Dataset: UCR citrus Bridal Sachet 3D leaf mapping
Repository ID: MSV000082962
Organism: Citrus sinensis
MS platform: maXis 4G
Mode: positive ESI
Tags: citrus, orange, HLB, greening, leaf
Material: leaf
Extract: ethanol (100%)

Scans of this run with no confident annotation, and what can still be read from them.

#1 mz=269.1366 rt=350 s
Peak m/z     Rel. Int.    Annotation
107.084      26
108.087      7
115.053      13           C9H7+
135.079      40           C9H11O+
136.082      14
138.064      7
153.084      10
163.075      60           C10H11O2+
164.077      14
167.104      14
181.121      100          C11H17O2+ (loss of C3H4O3)
182.122      11
184.176      7
188.065      7
191.107      22           C12H15O2+ (loss of C2H6O3)
195.100      30           C11H15O3+ (loss of C3H6O2)
207.035      9
209.090      8
209.120      39
213.112      12           C11H17O4+ (loss of C3H4O)
214.956      7
222.190      7
229.022      7
230.081      9
241.146      18
249.045      6
261.131      9
269.140      13           C14H21O5+ (precursor)
Identity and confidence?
Tentative composition C14H21O5+. This scan alone may not settle the call.

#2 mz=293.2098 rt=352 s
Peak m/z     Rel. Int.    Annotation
79.052       3
97.098       5
105.072      4
107.085      10           C8H11+
133.098      4
135.115      4
137.095      4            C9H13O+
159.110      6
163.115      7
166.133      4
171.115      4
179.140      9
189.111      6
189.155      4
198.125      4
215.138      6
220.116      4
223.138      6
235.027      5
239.179      10           C18H23+ (loss of 3 H2O)
247.200      8
257.186      11
272.116      4
275.200      100          C18H27O2+ (loss of H2O)
276.200      18
277.208      11
288.114      4
293.209      40           C18H29O3+ (precursor)
Identity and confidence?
Ion C18H29O3+, likely [M+H]+ of C18H28O3; structure open.

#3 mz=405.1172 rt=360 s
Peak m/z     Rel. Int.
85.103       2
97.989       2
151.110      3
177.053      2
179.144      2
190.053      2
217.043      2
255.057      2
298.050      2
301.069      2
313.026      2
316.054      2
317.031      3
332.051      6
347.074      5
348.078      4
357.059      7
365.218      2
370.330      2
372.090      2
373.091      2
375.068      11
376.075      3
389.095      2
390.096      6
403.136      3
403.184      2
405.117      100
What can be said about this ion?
Ion C20H21O9+, likely [M+H]+ of C20H20O9; structure open.

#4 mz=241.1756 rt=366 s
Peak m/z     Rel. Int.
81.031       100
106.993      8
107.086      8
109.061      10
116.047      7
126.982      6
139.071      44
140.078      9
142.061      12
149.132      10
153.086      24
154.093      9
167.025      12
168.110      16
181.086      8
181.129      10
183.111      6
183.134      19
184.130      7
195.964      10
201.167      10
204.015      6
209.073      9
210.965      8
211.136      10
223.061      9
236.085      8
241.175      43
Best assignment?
Unknown.

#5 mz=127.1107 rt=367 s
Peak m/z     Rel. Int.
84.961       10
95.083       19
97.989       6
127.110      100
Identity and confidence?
Ion formula C8H15O+; adduct and structure open. This scan alone may not settle the call.

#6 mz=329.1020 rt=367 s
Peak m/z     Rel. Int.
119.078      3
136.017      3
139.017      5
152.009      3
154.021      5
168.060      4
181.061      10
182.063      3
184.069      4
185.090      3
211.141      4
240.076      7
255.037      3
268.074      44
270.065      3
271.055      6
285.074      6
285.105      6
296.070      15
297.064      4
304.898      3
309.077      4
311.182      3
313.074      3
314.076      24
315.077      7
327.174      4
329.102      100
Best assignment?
Ion C18H17O6+, likely [M+H]+ of C18H16O6; structure open.

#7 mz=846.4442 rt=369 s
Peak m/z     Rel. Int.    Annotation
119.085      18           C9H11+
120.088      3
135.080      11           C9H11O+
281.138      5            C15H21O5+
415.209      18           C24H31O6+
416.213      4
417.225      2
432.242      7            C17H38NO11+
437.136      2
437.193      100          C26H29O6+
438.197      15
Annotation?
Tentative composition C48H64NO12+. This ion alone may not settle the call.

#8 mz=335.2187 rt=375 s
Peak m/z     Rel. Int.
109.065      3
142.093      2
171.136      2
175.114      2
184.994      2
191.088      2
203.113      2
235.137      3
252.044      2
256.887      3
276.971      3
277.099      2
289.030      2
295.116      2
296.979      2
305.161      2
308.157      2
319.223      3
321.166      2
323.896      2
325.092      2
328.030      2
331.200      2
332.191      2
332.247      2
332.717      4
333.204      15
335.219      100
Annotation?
Tentative composition C18H32NaO4+.

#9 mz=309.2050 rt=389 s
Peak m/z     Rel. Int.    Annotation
121.100      2
125.095      3
143.084      2
171.098      2
189.112      2
211.138      2
223.132      12           C13H19O3+ (loss of C5H10O)
273.182      3
291.195      100          C18H27O3+ (loss of H2O)
292.198      13
293.202      6
309.205      11           C18H29O4+ (precursor)
What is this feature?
Tentative composition C18H29O4+.

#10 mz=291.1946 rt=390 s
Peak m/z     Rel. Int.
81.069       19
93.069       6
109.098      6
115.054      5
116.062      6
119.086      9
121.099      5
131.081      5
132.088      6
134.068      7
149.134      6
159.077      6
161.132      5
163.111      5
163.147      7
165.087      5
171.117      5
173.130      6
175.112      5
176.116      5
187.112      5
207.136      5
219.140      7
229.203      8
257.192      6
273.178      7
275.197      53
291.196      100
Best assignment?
Ion formula C18H27O3+; adduct and structure open.

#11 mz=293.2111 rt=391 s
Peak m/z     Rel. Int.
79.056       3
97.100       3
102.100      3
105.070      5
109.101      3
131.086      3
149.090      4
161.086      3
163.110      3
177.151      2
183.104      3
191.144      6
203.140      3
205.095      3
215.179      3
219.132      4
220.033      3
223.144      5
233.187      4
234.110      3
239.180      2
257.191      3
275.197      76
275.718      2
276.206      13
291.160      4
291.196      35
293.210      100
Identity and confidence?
Ion C18H29O3+, likely [M+H]+ of C18H28O3; structure open.

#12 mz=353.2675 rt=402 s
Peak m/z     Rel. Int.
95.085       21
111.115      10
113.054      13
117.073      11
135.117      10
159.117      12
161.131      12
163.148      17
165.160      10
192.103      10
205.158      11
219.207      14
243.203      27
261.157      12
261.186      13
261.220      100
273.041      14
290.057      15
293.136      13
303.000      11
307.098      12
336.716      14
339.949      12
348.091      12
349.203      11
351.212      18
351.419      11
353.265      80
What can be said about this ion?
Tentative composition C21H37O4+.

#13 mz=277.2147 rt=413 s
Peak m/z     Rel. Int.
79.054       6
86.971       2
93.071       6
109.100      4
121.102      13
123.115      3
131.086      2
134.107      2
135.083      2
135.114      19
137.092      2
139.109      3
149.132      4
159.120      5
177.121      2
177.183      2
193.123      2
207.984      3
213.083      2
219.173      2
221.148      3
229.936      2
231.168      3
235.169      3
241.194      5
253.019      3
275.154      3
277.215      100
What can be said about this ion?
Tentative composition C18H29O2+.

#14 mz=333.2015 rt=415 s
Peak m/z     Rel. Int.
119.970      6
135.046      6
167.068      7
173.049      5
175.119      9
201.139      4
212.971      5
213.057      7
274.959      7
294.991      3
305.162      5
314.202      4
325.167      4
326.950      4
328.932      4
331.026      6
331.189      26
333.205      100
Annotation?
Tentative composition C18H30NaO4+. This ion alone may not settle the call.

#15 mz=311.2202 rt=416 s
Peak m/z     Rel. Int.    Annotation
79.055       4
99.043       4
103.073      4
107.086      6            C8H11+
109.117      4
123.115      5
133.101      12           C10H13+
135.118      4
157.091      4
165.122      4
169.123      5            C10H17O2+
177.117      4
181.121      4
200.030      4
203.138      8
210.893      4
215.122      4
229.049      4
245.200      5
248.006      4
264.114      5
266.056      5
273.113      7
291.194      7
292.205      4
293.211      100          C18H29O3+ (loss of H2O)
294.213      22
305.793      5
What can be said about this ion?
Tentative composition C18H31O4+.
